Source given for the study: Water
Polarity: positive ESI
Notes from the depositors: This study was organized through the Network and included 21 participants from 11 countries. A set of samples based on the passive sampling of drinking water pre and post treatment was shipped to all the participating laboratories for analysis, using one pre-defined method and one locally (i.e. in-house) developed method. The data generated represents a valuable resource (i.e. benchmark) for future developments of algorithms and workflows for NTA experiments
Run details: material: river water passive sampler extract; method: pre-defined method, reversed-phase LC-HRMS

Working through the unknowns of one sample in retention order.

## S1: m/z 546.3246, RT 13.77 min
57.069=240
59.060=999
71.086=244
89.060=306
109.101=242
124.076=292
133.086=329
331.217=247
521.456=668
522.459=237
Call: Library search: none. Formula: undetermined. Low-mass fragments fit 124.076 C7H10NO+, 109.101 C8H13+, 89.060 C4H9O2+, 71.086 C5H11+, 59.060 C2H7N2+, 57.069 C4H9+. Commonly read as 89.060 (polyethylene glycol unit), though other structures fit.

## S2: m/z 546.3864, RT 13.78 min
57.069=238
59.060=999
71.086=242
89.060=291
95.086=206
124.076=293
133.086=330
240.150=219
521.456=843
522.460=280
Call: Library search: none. Formula: undetermined. Low-mass fragments fit 124.076 C7H10NO+, 95.086 C7H11+, 89.060 C4H9O2+, 71.086 C5H11+, 59.060 C2H7N2+, 57.069 C4H9+. Commonly read as 89.060 (polyethylene glycol unit), though other structures fit.

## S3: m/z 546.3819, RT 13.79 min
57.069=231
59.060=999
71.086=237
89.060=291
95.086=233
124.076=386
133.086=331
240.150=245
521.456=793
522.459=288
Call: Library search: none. Formula: undetermined. Low-mass fragments fit 124.076 C7H10NO+, 95.086 C7H11+, 89.060 C4H9O2+, 71.086 C5H11+, 59.060 C2H7N2+, 57.069 C4H9+. Commonly read as 89.060 (polyethylene glycol unit), though other structures fit.

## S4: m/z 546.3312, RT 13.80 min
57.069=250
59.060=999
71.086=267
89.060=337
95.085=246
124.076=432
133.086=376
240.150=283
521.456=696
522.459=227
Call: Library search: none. Formula: undetermined. Low-mass fragments fit 124.076 C7H10NO+, 95.085 C7H11+, 89.060 C4H9O2+, 71.086 C5H11+, 59.060 C2H7N2+, 57.069 C4H9+. Commonly read as 89.060 (polyethylene glycol unit), though other structures fit.

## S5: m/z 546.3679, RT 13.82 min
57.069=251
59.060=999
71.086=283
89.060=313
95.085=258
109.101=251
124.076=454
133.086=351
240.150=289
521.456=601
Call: Tentative composition C25H56NO9S+. The call may need more than this one scan.
Peak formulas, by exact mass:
  109.101 C8H13+
  95.085 C7H11+
  89.060 C4H9O2+
  71.086 C5H11+
  57.069 C4H9+

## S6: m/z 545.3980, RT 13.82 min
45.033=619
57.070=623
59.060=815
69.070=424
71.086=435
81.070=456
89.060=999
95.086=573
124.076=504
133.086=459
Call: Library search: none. Formula: undetermined. Low-mass fragments fit 124.076 C7H10NO+, 95.086 C7H11+, 89.060 C4H9O2+, 81.070 C6H9+, 71.086 C5H11+, 69.070 C5H9+, 59.060 C2H7N2+, 57.070 C4H9+, 45.033 C2H5O+. Commonly read as 89.060 (polyethylene glycol unit), though other structures fit.

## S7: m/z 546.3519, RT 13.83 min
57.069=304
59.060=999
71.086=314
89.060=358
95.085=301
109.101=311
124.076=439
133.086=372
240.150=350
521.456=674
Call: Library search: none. Formula: undetermined. Low-mass fragments fit 124.076 C7H10NO+, 109.101 C8H13+, 95.085 C7H11+, 89.060 C4H9O2+, 71.086 C5H11+, 59.060 C2H7N2+. Commonly read as 89.060 (polyethylene glycol unit), though other structures fit.

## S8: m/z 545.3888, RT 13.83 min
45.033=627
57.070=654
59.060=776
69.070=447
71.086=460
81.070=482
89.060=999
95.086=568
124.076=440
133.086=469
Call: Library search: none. Formula: undetermined. Low-mass fragments fit 124.076 C7H10NO+, 95.086 C7H11+, 89.060 C4H9O2+, 81.070 C6H9+, 71.086 C5H11+, 69.070 C5H9+, 59.060 C2H7N2+, 57.070 C4H9+, 45.033 C2H5O+. Commonly read as 89.060 (polyethylene glycol unit), though other structures fit.

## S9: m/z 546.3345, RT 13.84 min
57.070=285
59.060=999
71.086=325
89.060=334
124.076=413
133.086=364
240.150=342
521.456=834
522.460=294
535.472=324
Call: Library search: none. Formula: undetermined. Low-mass fragments fit 124.076 C7H10NO+, 89.060 C4H9O2+, 71.086 C5H11+, 59.060 C2H7N2+, 57.070 C4H9+. Commonly read as 89.060 (polyethylene glycol unit), though other structures fit.

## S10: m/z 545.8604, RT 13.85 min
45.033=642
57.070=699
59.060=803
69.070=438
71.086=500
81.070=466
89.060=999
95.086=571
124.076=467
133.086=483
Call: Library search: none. Formula: undetermined. Low-mass fragments fit 124.076 C7H10NO+, 95.086 C7H11+, 89.060 C4H9O2+, 81.070 C6H9+, 71.086 C5H11+, 69.070 C5H9+, 59.060 C2H7N2+, 57.070 C4H9+, 45.033 C2H5O+. Commonly read as 89.060 (polyethylene glycol unit), though other structures fit.

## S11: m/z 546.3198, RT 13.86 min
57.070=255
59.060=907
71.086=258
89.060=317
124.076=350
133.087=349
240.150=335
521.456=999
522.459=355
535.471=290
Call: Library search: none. Formula: undetermined. Low-mass fragments fit 124.076 C7H10NO+, 89.060 C4H9O2+, 71.086 C5H11+, 59.060 C2H7N2+, 57.070 C4H9+. Commonly read as 89.060 (polyethylene glycol unit), though other structures fit.

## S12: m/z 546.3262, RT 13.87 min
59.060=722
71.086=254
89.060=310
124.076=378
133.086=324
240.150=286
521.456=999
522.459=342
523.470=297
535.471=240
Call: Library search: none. Formula: undetermined. Low-mass fragments fit 124.076 C7H10NO+, 89.060 C4H9O2+, 71.086 C5H11+, 59.060 C2H7N2+. Commonly read as 89.060 (polyethylene glycol unit), though other structures fit.

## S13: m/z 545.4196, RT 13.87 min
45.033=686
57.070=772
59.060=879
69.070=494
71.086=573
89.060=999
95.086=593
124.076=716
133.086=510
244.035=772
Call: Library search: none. Formula: undetermined. Low-mass fragments fit 124.076 C7H10NO+, 95.086 C7H11+, 89.060 C4H9O2+, 71.086 C5H11+, 69.070 C5H9+, 59.060 C2H7N2+, 57.070 C4H9+, 45.033 C2H5O+. Commonly read as 89.060 (polyethylene glycol unit), though other structures fit.

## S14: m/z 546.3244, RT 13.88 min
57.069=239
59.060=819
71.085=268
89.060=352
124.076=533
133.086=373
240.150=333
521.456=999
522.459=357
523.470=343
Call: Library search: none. Formula: undetermined. Low-mass fragments fit 124.076 C7H10NO+, 89.060 C4H9O2+, 71.085 C5H11+, 59.060 C2H7N2+. Commonly read as 89.060 (polyethylene glycol unit), though other structures fit.

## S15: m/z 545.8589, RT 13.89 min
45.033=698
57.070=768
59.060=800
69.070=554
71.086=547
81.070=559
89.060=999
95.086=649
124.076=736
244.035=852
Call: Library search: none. Formula: undetermined. Low-mass fragments fit 124.076 C7H10NO+, 95.086 C7H11+, 89.060 C4H9O2+, 81.070 C6H9+, 71.086 C5H11+, 69.070 C5H9+, 59.060 C2H7N2+, 57.070 C4H9+, 45.033 C2H5O+. Commonly read as 89.060 (polyethylene glycol unit), though other structures fit.
